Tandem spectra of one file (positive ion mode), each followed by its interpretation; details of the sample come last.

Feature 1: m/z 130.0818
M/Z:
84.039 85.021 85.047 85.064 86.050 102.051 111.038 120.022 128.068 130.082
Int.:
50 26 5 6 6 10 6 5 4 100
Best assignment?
Neutral losses: C2H4 to 102.051, C2H6O to 84.039. Retention 55 s.

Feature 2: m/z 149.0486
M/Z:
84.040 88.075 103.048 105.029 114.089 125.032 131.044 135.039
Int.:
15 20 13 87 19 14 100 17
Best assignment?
Low-mass fragments fit 88.075 C4H10NO+. Retention 36 s.

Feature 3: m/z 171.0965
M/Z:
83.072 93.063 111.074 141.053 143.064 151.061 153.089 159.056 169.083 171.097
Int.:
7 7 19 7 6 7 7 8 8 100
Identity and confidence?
Neutral losses: C2H4 to 143.064. Retention 132 s.

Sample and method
Source: Homo sapiens
MS platform: maXis
This injection: clinical group: healthy; material: skin
Title: DrugMetabolism
Keywords: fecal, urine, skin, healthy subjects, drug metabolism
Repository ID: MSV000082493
